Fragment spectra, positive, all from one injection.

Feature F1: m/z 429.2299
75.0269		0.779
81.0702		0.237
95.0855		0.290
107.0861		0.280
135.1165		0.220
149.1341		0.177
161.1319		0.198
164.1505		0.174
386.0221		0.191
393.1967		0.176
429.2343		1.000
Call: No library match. Formula candidates: C22H37O6S+, score 0.11. Low-mass fragments fit 135.1165 C10H15+, 107.0861 C8H11+, 95.0855 C7H11+, 81.0702 C6H9+. Retention time: 5.2 min.

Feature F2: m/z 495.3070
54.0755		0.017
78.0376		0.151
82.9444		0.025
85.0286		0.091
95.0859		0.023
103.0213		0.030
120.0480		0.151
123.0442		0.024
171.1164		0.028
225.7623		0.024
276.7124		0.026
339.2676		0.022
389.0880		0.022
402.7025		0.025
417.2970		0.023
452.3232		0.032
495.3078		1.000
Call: Ion formula C29H44NaO5+; adduct and structure open. Another ion of the same compound would help confirm this. Retention time: 5.3 min.

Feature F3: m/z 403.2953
55.0546		0.039 (C4H7+)
67.0547		0.096 (C5H7+)
69.0700		0.045 (C5H9+)
72.0809		0.063 (C4H10N+)
81.0701		0.160 (C6H9+)
95.0855		0.057 (C7H11+)
105.0703		0.061 (C8H9+)
109.1012		0.076 (C8H13+)
114.0915		0.504 (C6H12NO+)
123.1168		0.149 (C9H15+)
129.0700		0.047 (C10H9+)
131.1179		0.333 (C6H15N2O+)
135.0805		0.039 (C9H11O+)
143.0851		0.043 (C11H11+)
147.0807		0.230 (C10H11O+)
151.0759		0.160 (C9H11O2+)
157.1005		0.049 (C12H13+)
161.0967		0.058 (C11H13O+)
163.0757		0.155 (C10H11O2+)
171.1178		0.043 (C13H15+)
175.0757		0.252 (C11H11O2+)
175.1123		0.154 (C12H15O+)
185.0955		0.053 (C13H13O+)
199.1121		0.047 (C14H15O+)
203.1062		0.045 (C13H15O2+)
206.1176		0.053 (C12H16NO2+)
227.1785		0.139
245.1895		0.155 (C17H25O+)
255.1742		0.080 (C18H23O+)
273.1840		0.180 (C18H25O2+)
307.9197		0.042
344.2588		0.192 (C22H34NO2+ loss of C2H5NO)
361.2878		0.058
403.2956		1.000 (precursor)
Call: Tentative composition C24H39N2O3+. Retention time: 5.3 min.

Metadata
Source: Rattus norvegicus
Mass spectrometer: Q Exactive
Preparation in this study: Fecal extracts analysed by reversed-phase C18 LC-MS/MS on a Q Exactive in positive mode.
Treatment: prebiotic diet
Material: feces
Project: ONR Primary - Rat - fecal
Keywords: ONR, Stool, metabolomics, sleep, GNPS
